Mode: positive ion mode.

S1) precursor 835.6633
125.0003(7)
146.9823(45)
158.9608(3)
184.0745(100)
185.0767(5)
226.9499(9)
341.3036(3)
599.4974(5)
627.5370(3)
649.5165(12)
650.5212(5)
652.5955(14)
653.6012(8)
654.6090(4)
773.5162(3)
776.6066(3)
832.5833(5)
Ion formula probably C47H93N2NaO6P+. This ion alone may not settle the call. tR 12.8 min.

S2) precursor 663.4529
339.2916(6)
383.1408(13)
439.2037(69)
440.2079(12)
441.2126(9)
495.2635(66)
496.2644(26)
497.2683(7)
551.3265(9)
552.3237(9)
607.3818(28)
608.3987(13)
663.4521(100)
[M+H]+ of C42H63O4P, probably Tris(2,4-di-tert-butylphenyl)phosphate, CC(C)(C)c1ccc(OP(=O)(Oc2ccc(C(C)(C)C)cc2C(C)(C)C)Oc2ccc(C(C)(C)C)cc2C(C)(C)C)c(C(C)(C)C)c1. Likely class: Organic phosphoric acids and derivatives. tR 12.3 min.
Possible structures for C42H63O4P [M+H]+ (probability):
Tris(2,4-di-tert-butylphenyl)phosphate, CC(C)(C)c1ccc(OP(=O)(Oc2ccc(C(C)(C)C)cc2C(C)(C)C)Oc2ccc(C(C)(C)C)cc2C(C)(C)C)c(C(C)(C)C)c1 0.83
none of these 0.17
Annotated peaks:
663.4521 = C42H64O4P+ precursor
608.3987 = C38H57O4P+•
551.3265 = C34H48O4P+
495.2635 = C30H40O4P+
439.2037 = C26H32O4P+
383.1408 = C22H24O4P+

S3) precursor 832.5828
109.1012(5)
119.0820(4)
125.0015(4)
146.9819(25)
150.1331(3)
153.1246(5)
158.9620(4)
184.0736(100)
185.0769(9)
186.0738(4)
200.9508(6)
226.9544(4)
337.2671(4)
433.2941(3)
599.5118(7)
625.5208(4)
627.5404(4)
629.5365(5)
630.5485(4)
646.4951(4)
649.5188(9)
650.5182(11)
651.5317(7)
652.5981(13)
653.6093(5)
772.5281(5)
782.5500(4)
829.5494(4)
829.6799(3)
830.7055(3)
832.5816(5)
Likely formula C48H82NO8P ([M+H]+, ion C48H83NO8P+). Likely class: Glycerophospholipids. tR 13.4 min.
Annotated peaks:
832.5816 = C48H83NO8P+ precursor
772.5281 = C45H75NO7P+
646.4951 = C39H69NO4P+
625.5208 = C41H69O4+
599.5118 = C36H72O4P+
109.1012 = C8H13+

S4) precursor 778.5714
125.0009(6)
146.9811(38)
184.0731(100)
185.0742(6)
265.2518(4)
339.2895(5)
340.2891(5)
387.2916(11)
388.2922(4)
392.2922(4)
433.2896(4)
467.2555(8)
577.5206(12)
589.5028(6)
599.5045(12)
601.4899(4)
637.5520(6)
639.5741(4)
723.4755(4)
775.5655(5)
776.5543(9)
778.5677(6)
Ion formula probably C43H82NNaO7P+. This ion alone may not settle the call. tR 12.8 min.
Annotated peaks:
778.5677 = C43H82NNaO7P+ precursor
601.4899 = C33H71NaO5P+
599.5045 = C39H67O4+
387.2916 = C28H37N+•
339.2895 = C21H39O3+
265.2518 = C18H33O+

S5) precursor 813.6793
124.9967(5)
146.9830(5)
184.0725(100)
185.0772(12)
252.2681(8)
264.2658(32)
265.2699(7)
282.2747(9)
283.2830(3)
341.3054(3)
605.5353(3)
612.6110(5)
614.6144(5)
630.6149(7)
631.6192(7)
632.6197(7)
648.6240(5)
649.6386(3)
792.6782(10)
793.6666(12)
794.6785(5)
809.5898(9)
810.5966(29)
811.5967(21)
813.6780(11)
A weak lead: SM 42:2;O2, C47H93N2O6P, [M+H]+. tR 13.2 min.

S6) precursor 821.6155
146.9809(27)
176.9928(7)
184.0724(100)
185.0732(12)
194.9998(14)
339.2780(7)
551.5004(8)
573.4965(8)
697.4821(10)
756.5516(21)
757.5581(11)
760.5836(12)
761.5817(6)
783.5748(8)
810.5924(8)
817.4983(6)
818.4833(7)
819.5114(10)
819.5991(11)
A weak lead: SM 42:6;O3, C47H85N2O7P, [M+H]+. tR 12.0 min.
Annotated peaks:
761.5817 = C46H82O6P+
760.5836 = C45H81N2O5P+•
757.5581 = C45H78N2O5P+
756.5516 = C45H77N2O5P+•
551.5004 = C35H67O4+

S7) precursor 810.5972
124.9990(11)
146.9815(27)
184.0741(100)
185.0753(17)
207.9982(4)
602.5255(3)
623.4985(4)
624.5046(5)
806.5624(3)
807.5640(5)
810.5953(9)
Likely formula C46H84NO8P ([M+H]+, ion C46H85NO8P+). Likely class: Glycerophospholipids. tR 9.4 min.

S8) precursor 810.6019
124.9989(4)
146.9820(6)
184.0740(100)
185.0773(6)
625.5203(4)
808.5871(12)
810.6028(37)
The ion is C46H85NO8P+. tR 12.2 min.

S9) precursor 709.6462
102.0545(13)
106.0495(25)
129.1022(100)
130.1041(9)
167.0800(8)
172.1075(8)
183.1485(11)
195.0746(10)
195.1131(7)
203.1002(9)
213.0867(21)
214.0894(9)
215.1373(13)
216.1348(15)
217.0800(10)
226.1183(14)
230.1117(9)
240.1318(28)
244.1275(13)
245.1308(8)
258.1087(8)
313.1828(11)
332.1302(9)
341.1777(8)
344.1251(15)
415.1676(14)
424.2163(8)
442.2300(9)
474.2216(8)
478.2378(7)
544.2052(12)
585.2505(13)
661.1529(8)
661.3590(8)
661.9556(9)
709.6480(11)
Candidate ion formulas, none certain: C43H85N2O5+ 0.12. tR 3.5 min.

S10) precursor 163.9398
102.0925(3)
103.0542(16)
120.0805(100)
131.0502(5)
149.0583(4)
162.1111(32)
Not annotated. tR 0.5 min.

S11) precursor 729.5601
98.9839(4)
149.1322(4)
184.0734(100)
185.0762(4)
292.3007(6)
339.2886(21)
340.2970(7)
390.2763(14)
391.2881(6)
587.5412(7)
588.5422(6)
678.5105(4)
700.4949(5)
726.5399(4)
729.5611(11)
The ion is C41H79NO7P+. Likely class: Glycerophospholipids. What was isolated is the M+1 isotope of that ion. tR 12.0 min.

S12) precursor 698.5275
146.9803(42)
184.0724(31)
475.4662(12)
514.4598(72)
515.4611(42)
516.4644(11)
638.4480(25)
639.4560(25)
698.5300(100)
Probably SM 32:1;O2, C37H75N2O6P, as [M+Na]+. What was isolated is the M+1 isotope of that ion. tR 11.1 min.

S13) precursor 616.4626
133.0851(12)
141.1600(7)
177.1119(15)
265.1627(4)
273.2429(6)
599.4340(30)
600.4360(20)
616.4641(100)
Tentatively CCCCCCCCCCOCCOCCOCCOCCOCCOCCOCCOCCOCCOCCO or a related isomer (C30H62O11, [M+NH4]+). Likely class: Organooxygen compounds. tR 7.6 min.
Possible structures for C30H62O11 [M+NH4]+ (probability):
CCCCCCCCCCOCCOCCOCCOCCOCCOCCOCCOCCOCCOCCO 0.50
none of these 0.50
Annotated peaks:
616.4641 = C30H66NO11+ precursor
599.4340 = C30H63O11+
273.2429 = C16H33O3+
265.1627 = C12H25O6+
177.1119 = C8H17O4+
133.0851 = C6H13O3+

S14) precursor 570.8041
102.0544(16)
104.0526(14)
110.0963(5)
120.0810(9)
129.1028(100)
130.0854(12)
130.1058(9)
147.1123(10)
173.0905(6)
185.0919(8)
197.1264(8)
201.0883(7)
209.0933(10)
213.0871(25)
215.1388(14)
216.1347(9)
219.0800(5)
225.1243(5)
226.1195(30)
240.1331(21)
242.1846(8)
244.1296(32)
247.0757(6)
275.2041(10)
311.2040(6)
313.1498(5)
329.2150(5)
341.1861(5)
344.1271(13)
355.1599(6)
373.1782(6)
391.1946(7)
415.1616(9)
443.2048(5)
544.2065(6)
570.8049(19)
No annotation. tR 3.4 min.

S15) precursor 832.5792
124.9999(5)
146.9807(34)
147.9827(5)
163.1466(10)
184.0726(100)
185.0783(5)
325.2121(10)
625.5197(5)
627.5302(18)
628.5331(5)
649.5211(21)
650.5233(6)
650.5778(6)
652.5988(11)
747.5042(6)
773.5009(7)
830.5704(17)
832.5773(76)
Ion formula probably C46H84NNaO8P+. Likely class: Glycerophospholipids. tR 9.8 min.
Annotated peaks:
649.5211 = C43H69O4+
625.5197 = C41H69O4+

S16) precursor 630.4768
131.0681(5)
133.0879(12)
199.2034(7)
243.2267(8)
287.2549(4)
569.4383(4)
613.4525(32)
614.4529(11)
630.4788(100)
Ion formula probably C31H68NO11+. tR 8.1 min.
Annotated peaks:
630.4788 = C31H68NO11+ precursor
613.4525 = C31H65O11+

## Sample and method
Species: Homo sapiens
Instrument: maXis
Extract: ethyl acetate:methanol:water 2:2:1
Clinical group: cystic fibrosis
Material: lung tissue
Study: Cystic Fibrosis Human lung tissue
